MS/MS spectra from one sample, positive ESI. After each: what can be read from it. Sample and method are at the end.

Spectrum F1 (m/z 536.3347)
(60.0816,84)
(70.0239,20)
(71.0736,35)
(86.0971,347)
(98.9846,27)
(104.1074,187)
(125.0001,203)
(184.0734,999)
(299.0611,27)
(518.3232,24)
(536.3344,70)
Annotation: A weak lead: LPC 18:2;O, C26H50NO8P, [M+H]+. Collision energy 27.5.
Assigned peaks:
60.0816 = C3H10N+
86.0971 = C5H12N+
104.1074 = C5H14NO+
125.0001 = C2H6O4P+
184.0734 = C5H15NO4P+
536.3344 = C26H51NO8P+ (precursor)

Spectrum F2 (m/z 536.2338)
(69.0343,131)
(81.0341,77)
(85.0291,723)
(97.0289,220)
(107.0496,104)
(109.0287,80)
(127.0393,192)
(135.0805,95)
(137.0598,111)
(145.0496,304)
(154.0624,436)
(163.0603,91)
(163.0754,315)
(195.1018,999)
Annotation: [M+NH4]+ of C23H34O13; a weak lead is C=CCc1cc(OC)c(OC2OC(COC3OC(CO)C(O)C(O)C3O)C(O)C(O)C2O)c(OC)c1 or something close to it. Collision energy 27.5.
Possible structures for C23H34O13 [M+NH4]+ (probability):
C=CCc1cc(OC)c(OC2OC(COC3OC(CO)C(O)C(O)C3O)C(O)C(O)C2O)c(OC)c1 0.23
something else 0.77
Assigned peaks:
69.0343 = C4H5O+
81.0341 = C5H5O+
85.0291 = C4H5O2+
97.0289 = C5H5O2+
107.0496 = C7H7O+
109.0287 = C6H5O2+
127.0393 = C6H7O3+
135.0805 = C9H11O+
137.0598 = C8H9O2+
145.0496 = C6H9O4+
154.0624 = C8H10O3+•
163.0603 = C6H11O5+
163.0754 = C10H11O2+
195.1018 = C11H15O3+

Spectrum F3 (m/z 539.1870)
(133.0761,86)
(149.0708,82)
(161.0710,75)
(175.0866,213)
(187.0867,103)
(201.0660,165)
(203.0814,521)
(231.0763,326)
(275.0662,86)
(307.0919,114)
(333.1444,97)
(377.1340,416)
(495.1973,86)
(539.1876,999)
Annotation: Precursor loses CO2 to 495.1973, C6H10O5 to 377.1340. Low-mass fragments fit 161.0710 C9H9N2O+, 149.0708 C8H9N2O+, 133.0761 C8H9N2+. Collision energy 27.5.

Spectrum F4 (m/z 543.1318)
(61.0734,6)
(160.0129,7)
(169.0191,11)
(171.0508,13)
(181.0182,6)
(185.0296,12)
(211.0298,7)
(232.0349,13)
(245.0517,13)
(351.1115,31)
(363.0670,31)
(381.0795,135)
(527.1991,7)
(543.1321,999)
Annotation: Best ion formula, uncertain: C21H28NaO15+. Collision energy 27.5.
Assigned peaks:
171.0508 = C4H11O7+
185.0296 = C4H9O8+
245.0517 = C6H13O10+
381.0795 = C15H18NaO10+
543.1321 = C21H28NaO15+ (precursor)

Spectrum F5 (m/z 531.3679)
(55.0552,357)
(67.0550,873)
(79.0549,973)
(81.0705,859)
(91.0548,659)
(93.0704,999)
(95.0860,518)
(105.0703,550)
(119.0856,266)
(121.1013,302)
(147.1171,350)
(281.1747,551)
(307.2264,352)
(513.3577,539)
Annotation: C32H51O6+; most likely C32H50O6 as [M+H]+. No structure assigned. Collision energy 27.5.
Assigned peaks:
55.0552 = C4H7+
67.0550 = C5H7+
79.0549 = C6H7+
81.0705 = C6H9+
91.0548 = C7H7+
93.0704 = C7H9+
95.0860 = C7H11+
105.0703 = C8H9+
119.0856 = C9H11+
121.1013 = C9H13+
147.1171 = C11H15+
281.1747 = C16H25O4+
307.2264 = C19H31O3+
513.3577 = C32H49O5+

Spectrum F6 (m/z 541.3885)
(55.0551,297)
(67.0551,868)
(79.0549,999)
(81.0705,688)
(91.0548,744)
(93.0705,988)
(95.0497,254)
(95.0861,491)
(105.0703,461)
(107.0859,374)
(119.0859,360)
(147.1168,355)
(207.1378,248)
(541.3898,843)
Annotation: Best ion formula, uncertain: C34H53O5+. Collision energy 27.5.
Assigned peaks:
55.0551 = C4H7+
67.0551 = C5H7+
79.0549 = C6H7+
81.0705 = C6H9+
91.0548 = C7H7+
93.0705 = C7H9+
95.0497 = C6H7O+
95.0861 = C7H11+
105.0703 = C8H9+
107.0859 = C8H11+
119.0859 = C9H11+
147.1168 = C11H15+
207.1378 = C13H19O2+
541.3898 = C34H53O5+ (precursor)

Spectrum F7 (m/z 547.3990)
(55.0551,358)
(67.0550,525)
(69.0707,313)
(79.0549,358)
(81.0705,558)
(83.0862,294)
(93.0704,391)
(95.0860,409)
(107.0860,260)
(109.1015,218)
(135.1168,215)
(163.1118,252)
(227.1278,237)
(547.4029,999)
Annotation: Best ion formula, uncertain: C33H55O6+. Collision energy 27.5.
Assigned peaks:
55.0551 = C4H7+
67.0550 = C5H7+
69.0707 = C5H9+
79.0549 = C6H7+
81.0705 = C6H9+
83.0862 = C6H11+
93.0704 = C7H9+
95.0860 = C7H11+
107.0860 = C8H11+
109.1015 = C8H13+
135.1168 = C10H15+
163.1118 = C11H15O+
227.1278 = C12H19O4+
547.4029 = C33H55O6+ (precursor)

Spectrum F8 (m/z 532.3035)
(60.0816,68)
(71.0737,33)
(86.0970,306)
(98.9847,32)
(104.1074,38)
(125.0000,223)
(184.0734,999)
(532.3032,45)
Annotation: A weak lead: PC 18:3, C26H46NO8P, [M+H]+. Collision energy 27.5.
Assigned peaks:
60.0816 = C3H10N+
86.0970 = C5H12N+
125.0000 = C2H6O4P+
184.0734 = C5H15NO4P+
532.3032 = C26H47NO8P+ (precursor)

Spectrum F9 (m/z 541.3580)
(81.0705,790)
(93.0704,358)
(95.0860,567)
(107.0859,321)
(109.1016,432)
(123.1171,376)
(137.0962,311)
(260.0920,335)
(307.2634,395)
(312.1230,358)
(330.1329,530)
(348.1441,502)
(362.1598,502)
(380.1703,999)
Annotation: Low-mass fragments fit 137.0962 C9H13O+, 123.1171 C9H15+, 109.1016 C8H13+, 107.0859 C8H11+, 95.0860 C7H11+, 93.0704 C7H9+, 81.0705 C6H9+. Collision energy 27.5.

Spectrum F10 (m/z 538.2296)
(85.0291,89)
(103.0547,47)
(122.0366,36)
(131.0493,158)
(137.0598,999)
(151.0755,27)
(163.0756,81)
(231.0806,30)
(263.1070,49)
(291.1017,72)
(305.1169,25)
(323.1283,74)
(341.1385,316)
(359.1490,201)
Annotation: [M+NH4]+ of C26H32O11; a weak lead is Matairesinoside, COc1cc(CC2COC(=O)C2Cc2ccc(OC3OC(CO)C(O)C(O)C3O)c(OC)c2)ccc1O or something close to it. Likely class: Lignan glycosides. Collision energy 27.5.
Possible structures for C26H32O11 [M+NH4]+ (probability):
Matairesinoside, COc1cc(CC2COC(=O)C2Cc2ccc(OC3OC(CO)C(O)C(O)C3O)c(OC)c2)ccc1O 0.51
Styraxlignolide d, COc1cc(CC2C(=O)OCC2Cc2ccc(OC3OC(CO)C(O)C(O)C3O)c(OC)c2)ccc1O 0.08
something else 0.41
Assigned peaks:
85.0291 = C4H5O2+
103.0547 = C8H7+
131.0493 = C9H7O+
137.0598 = C8H9O2+
163.0756 = C10H11O2+
263.1070 = C18H15O2+
291.1017 = C19H15O3+
341.1385 = C20H21O5+
359.1490 = C20H23O6+

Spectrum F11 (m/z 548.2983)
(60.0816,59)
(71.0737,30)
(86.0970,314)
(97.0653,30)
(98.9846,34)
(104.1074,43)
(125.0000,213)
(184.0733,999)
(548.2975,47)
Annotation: Best ion formula, uncertain: C26H47NO9P+. The call may need more than this one scan. Collision energy 27.5.
Assigned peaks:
60.0816 = C3H10N+
86.0970 = C5H12N+
104.1074 = C5H14NO+
125.0000 = C2H6O4P+
184.0733 = C5H15NO4P+
548.2975 = C26H47NO9P+ (precursor)

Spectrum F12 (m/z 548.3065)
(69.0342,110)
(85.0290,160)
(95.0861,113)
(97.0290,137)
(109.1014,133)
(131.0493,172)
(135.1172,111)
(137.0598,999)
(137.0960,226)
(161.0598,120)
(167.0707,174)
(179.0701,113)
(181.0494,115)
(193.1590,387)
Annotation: Best ion formula, uncertain: C26H46NO11+. Collision energy 27.5.
Assigned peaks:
69.0342 = C4H5O+
85.0290 = C4H5O2+
95.0861 = C7H11+
97.0290 = C5H5O2+
109.1014 = C8H13+
131.0493 = C9H7O+
135.1172 = C10H15+
137.0598 = C8H9O2+
137.0960 = C9H13O+
161.0598 = C10H9O2+
167.0707 = C9H11O3+
179.0701 = C10H11O3+
181.0494 = C9H9O4+
193.1590 = C13H21O+

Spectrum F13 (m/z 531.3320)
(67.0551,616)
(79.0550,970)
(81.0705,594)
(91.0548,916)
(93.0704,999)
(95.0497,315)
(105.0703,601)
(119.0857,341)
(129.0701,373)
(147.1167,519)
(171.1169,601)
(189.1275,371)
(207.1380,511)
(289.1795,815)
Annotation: Best ion formula, uncertain: C31H47O7+. Collision energy 27.5.
Assigned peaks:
67.0551 = C5H7+
79.0550 = C6H7+
81.0705 = C6H9+
91.0548 = C7H7+
93.0704 = C7H9+
95.0497 = C6H7O+
105.0703 = C8H9+
119.0857 = C9H11+
129.0701 = C10H9+
147.1167 = C11H15+
171.1169 = C13H15+
189.1275 = C13H17O+
207.1380 = C13H19O2+
289.1795 = C18H25O3+

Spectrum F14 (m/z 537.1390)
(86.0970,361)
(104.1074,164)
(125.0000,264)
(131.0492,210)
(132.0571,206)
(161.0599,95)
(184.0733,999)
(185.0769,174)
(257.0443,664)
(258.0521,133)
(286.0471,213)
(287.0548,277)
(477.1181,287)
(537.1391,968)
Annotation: Precursor loses C2H4O2 to 477.1181. Low-mass fragments fit 104.1074 C5H14NO+, 86.0970 C5H12N+. Commonly read as 104.1074 (choline), though other structures fit. Collision energy 27.5.

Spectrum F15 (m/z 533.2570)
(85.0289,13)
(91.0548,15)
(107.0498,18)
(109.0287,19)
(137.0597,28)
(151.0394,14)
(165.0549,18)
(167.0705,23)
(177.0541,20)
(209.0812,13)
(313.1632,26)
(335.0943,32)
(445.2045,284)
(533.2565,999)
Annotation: Low-mass fragments fit 109.0287 C6H5O2+, 107.0498 C7H7O+, 91.0548 C7H7+. Collision energy 27.5.

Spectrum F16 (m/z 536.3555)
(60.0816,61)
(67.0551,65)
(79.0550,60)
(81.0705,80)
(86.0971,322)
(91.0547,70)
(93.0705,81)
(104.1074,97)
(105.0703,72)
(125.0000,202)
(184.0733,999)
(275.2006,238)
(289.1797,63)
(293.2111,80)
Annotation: Low-mass fragments fit 105.0703 C8H9+, 104.1074 C5H14NO+, 93.0705 C7H9+, 91.0547 C7H7+, 86.0971 C5H12N+, 81.0705 C6H9+. Ranked ion formulas (unconfirmed): C28H51NNaO7+ 0.13. Collision energy 27.5.

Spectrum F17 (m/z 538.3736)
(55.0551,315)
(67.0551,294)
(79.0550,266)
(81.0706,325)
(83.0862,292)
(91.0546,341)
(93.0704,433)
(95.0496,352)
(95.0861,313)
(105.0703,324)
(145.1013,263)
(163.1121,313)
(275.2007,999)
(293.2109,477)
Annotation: Best ion formula, uncertain: C30H52NO7+. Collision energy 27.5.
Assigned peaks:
55.0551 = C4H7+
67.0551 = C5H7+
79.0550 = C6H7+
81.0706 = C6H9+
83.0862 = C6H11+
91.0546 = C7H7+
93.0704 = C7H9+
95.0496 = C6H7O+
95.0861 = C7H11+
105.0703 = C8H9+
145.1013 = C11H13+
163.1121 = C11H15O+
275.2007 = C18H27O2+
293.2109 = C18H29O3+

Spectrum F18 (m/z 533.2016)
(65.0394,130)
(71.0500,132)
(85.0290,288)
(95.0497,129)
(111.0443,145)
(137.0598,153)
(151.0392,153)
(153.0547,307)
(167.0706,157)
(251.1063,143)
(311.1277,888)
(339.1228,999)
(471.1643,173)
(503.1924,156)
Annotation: Best ion formula, uncertain: C27H33O11+. Collision energy 27.5.
Assigned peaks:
65.0394 = C5H5+
71.0500 = C4H7O+
85.0290 = C4H5O2+
95.0497 = C6H7O+
111.0443 = C6H7O2+
137.0598 = C8H9O2+
151.0392 = C8H7O3+
153.0547 = C8H9O3+
167.0706 = C9H11O3+
251.1063 = C17H15O2+
311.1277 = C19H19O4+
339.1228 = C20H19O5+
503.1924 = C26H31O10+

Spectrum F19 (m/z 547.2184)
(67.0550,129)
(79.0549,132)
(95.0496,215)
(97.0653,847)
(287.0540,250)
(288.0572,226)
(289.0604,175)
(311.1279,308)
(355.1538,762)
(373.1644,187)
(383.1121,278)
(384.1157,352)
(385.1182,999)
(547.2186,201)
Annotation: The ion is C28H35O11+. Collision energy 27.5.
Assigned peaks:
67.0550 = C5H7+
79.0549 = C6H7+
95.0496 = C6H7O+
97.0653 = C6H9O+
311.1279 = C19H19O4+
355.1538 = C21H23O5+
373.1644 = C21H25O6+
383.1121 = C21H19O7+
547.2186 = C28H35O11+ (precursor)

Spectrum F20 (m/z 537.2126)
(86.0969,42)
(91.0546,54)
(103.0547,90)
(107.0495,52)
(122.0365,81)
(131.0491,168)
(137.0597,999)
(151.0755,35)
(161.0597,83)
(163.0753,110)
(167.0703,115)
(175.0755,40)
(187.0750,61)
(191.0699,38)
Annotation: C30H33O9+; most likely C30H32O9 as [M+H]+. No structure assigned. Collision energy 27.5.
Assigned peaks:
91.0546 = C7H7+
103.0547 = C8H7+
107.0495 = C7H7O+
131.0491 = C9H7O+
137.0597 = C8H9O2+
161.0597 = C10H9O2+
163.0753 = C10H11O2+
167.0703 = C9H11O3+
175.0755 = C11H11O2+
187.0750 = C12H11O2+

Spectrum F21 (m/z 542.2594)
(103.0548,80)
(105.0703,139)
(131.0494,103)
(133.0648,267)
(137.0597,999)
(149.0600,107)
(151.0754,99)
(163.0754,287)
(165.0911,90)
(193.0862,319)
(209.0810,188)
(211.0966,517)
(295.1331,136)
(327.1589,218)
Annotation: [M+NH4]+ of C26H36O11; a weak lead is Secoisolariciresinol monoglucoside, COc1cc(CC(CO)C(COC2OC(CO)C(O)C(O)C2O)Cc2ccc(O)c(OC)c2)ccc1O or something close to it. Likely class: Lignan glycosides. Collision energy 27.5.
Possible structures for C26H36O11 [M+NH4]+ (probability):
Secoisolariciresinol monoglucoside, COc1cc(CC(CO)C(COC2OC(CO)C(O)C(O)C2O)Cc2ccc(O)c(OC)c2)ccc1O 0.32
COc1cc(CC(CO)C(CO)Cc2ccc(OC3OC(CO)C(O)C(O)C3O)c(OC)c2)ccc1O 0.04
something else 0.64
Assigned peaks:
103.0548 = C8H7+
105.0703 = C8H9+
131.0494 = C9H7O+
133.0648 = C9H9O+
137.0597 = C8H9O2+
149.0600 = C9H9O2+
151.0754 = C9H11O2+
163.0754 = C10H11O2+
165.0911 = C10H13O2+
193.0862 = C11H13O3+
209.0810 = C11H13O4+
211.0966 = C11H15O4+
295.1331 = C19H19O3+

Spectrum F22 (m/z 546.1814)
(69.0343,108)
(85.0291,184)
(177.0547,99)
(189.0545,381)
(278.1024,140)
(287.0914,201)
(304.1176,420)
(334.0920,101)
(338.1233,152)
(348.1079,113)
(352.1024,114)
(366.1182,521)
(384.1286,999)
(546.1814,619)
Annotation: Best ion formula, uncertain: C23H32NO14+. Collision energy 27.5.
Assigned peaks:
69.0343 = C4H5O+
85.0291 = C4H5O2+
177.0547 = C10H9O3+
189.0545 = C11H9O3+
278.1024 = C14H16NO5+
287.0914 = C16H15O5+
334.0920 = C16H16NO7+
338.1233 = C16H20NO7+
348.1079 = C17H18NO7+
352.1024 = C16H18NO8+
366.1182 = C17H20NO8+
384.1286 = C17H22NO9+
546.1814 = C23H32NO14+ (precursor)

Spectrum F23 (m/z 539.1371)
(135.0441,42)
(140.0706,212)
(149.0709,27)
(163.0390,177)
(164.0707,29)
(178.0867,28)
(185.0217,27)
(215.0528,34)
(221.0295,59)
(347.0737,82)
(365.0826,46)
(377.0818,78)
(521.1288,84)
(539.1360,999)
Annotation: C22H28NaO14+; most likely C22H28O14 as [M+Na]+. No structure assigned. Collision energy 27.5.
Assigned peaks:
135.0441 = C8H7O2+
163.0390 = C9H7O3+
185.0217 = C9H6NaO3+
215.0528 = C7H12NaO6+
221.0295 = C7H9O8+
347.0737 = C15H16NaO8+
521.1288 = C22H26NaO13+
539.1360 = C22H28NaO14+ (precursor)

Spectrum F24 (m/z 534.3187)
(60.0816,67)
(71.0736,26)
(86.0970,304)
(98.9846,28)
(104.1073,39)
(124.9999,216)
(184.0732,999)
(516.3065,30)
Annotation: Likely the lipid PC 18:2 (C26H48NO8P, [M+H]+). Collision energy 27.5.
Assigned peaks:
60.0816 = C3H10N+
86.0970 = C5H12N+
124.9999 = C2H6O4P+
184.0732 = C5H15NO4P+

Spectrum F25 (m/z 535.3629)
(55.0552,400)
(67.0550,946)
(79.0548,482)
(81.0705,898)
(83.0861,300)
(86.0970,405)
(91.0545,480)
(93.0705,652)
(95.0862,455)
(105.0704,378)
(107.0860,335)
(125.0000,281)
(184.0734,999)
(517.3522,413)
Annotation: Low-mass fragments fit 107.0860 C8H11+, 105.0704 C8H9+, 95.0862 C7H11+, 93.0705 C7H9+, 91.0545 C7H7+, 86.0970 C5H12N+, 83.0861 C6H11+, 81.0705 C6H9+, 79.0548 C6H7+. Commonly read as 91.0545 (benzyl or tropylium), though other structures fit. Collision energy 27.5.

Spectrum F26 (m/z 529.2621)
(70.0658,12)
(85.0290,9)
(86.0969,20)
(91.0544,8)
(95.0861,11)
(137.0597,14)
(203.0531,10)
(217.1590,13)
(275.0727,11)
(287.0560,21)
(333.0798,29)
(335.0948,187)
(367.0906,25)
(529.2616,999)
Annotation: Low-mass fragments fit 95.0861 C7H11+, 86.0969 C5H12N+, 70.0658 C4H8N+. Collision energy 27.5.

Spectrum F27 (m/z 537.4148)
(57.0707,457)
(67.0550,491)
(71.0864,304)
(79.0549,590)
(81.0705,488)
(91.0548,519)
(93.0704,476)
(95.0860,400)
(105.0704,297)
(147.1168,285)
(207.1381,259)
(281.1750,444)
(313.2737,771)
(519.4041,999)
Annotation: Best ion formula, uncertain: C32H57O6+. Collision energy 27.5.
Assigned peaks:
57.0707 = C4H9+
67.0550 = C5H7+
71.0864 = C5H11+
79.0549 = C6H7+
81.0705 = C6H9+
91.0548 = C7H7+
93.0704 = C7H9+
95.0860 = C7H11+
105.0704 = C8H9+
147.1168 = C11H15+
207.1381 = C13H19O2+
281.1750 = C16H25O4+
313.2737 = C19H37O3+
519.4041 = C32H55O5+

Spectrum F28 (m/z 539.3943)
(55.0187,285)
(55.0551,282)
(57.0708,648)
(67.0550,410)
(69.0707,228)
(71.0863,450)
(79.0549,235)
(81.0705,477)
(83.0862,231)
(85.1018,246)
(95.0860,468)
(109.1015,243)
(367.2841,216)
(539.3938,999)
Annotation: Low-mass fragments fit 109.1015 C8H13+, 95.0860 C7H11+, 85.1018 C6H13+, 83.0862 C6H11+, 81.0705 C6H9+, 79.0549 C6H7+. Collision energy 27.5.

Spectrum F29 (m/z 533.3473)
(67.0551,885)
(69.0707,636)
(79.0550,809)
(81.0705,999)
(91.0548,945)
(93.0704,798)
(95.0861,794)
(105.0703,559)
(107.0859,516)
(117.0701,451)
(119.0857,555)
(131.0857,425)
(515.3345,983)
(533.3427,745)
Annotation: Low-mass fragments fit 131.0857 C10H11+, 119.0857 C9H11+, 117.0701 C9H9+, 107.0859 C8H11+, 105.0703 C8H9+, 95.0861 C7H11+, 93.0704 C7H9+, 91.0548 C7H7+, 81.0705 C6H9+. Commonly read as 91.0548 (benzyl or tropylium), though other structures fit. Collision energy 27.5.

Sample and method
Source given for the study: Lonicera japonica
Acquired on: Q Exactive
Data set: Reference metabolome of Lonicera japonica, several tissues, redundant spectra removed
